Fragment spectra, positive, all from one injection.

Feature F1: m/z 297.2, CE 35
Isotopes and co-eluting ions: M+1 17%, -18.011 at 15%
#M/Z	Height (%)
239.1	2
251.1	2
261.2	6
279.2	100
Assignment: Tentative composition C18H33O3+. This ion alone may not settle the call. Elutes at 77.9 min.

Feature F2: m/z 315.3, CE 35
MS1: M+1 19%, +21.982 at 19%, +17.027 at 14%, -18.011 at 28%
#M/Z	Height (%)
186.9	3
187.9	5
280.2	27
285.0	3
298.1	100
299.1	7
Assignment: Tentative composition C18H35O4+. This scan alone may not settle the call. Elutes at 78.0 min.

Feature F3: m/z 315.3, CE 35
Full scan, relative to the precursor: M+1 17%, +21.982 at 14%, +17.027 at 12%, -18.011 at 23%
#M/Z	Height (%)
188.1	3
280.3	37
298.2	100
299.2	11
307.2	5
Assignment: Tentative composition C18H35O4+. This scan alone may not settle the call. Elutes at 78.0 min.

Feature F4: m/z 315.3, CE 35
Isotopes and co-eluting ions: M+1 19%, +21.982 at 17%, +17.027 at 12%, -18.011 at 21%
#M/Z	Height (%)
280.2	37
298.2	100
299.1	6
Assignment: Tentative composition C18H35O4+. This scan alone may not settle the call. Elutes at 78.0 min.

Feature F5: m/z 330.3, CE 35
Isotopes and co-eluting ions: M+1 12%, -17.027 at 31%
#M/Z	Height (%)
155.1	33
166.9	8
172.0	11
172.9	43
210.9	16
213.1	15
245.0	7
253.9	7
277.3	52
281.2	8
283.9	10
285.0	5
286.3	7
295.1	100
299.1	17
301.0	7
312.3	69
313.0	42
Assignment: Tentative composition C18H36NO4+. Elutes at 78.5 min.

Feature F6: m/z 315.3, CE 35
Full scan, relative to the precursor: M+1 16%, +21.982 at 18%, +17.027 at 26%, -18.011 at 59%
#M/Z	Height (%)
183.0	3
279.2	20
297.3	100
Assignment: Tentative composition C18H35O4+. This ion alone may not settle the call. Elutes at 78.6 min.

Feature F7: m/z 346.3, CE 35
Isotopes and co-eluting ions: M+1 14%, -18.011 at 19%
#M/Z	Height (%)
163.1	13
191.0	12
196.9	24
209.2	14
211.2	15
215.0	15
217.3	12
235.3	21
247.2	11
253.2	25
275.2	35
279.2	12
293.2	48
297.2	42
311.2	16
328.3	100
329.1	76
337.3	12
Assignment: Tentative composition C18H36NO5+. The call may need more than this one scan. Elutes at 78.7 min.

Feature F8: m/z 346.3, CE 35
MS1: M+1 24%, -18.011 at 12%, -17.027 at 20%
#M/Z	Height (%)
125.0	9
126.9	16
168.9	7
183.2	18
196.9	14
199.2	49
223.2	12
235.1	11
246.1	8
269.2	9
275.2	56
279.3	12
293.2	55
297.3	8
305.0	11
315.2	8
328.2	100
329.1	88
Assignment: Tentative composition C18H36NO5+. The call may need more than this one scan. Elutes at 80.0 min.

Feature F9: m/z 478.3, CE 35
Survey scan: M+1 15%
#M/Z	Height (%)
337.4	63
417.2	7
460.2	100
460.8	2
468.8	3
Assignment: Tentative composition C23H45NO7P+. This scan alone may not settle the call. Elutes at 80.3 min.

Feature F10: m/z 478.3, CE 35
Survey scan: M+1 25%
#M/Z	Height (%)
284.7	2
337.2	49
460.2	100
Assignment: Tentative composition C23H45NO7P+. This scan alone may not settle the call. Elutes at 80.4 min.

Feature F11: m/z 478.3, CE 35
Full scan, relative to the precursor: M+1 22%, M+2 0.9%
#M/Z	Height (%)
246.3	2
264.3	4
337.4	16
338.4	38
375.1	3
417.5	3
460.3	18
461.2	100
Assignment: Tentative composition C23H45NO7P+. This scan alone may not settle the call. Elutes at 80.4 min.

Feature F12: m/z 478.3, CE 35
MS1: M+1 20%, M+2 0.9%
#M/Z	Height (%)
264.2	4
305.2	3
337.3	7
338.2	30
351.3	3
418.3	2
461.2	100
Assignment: Tentative composition C23H45NO7P+. This scan alone may not settle the call. Elutes at 80.4 min.

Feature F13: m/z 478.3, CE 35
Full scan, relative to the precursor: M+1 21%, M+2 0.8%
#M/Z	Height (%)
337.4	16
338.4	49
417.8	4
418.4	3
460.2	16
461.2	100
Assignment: Tentative composition C23H45NO7P+. This scan alone may not settle the call. Elutes at 80.5 min.

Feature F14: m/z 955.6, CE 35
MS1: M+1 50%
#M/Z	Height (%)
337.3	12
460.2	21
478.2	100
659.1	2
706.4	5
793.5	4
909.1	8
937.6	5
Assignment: A weak lead: LPE 18:2, C23H44NO7P, [2M+H]+. This ion alone may not settle the call. Elutes at 80.6 min.

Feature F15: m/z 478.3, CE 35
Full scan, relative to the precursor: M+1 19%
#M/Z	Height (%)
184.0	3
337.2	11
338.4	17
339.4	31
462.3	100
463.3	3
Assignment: Tentative composition C23H45NO7P+. This scan alone may not settle the call. Elutes at 80.6 min.

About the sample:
Listed for the study as a whole: food metagenome, blank sample
Instrument: LTQ-FT (Thermo Fisher Scientific)
Sample: food: Tofu; organism: food metagenome
Dataset: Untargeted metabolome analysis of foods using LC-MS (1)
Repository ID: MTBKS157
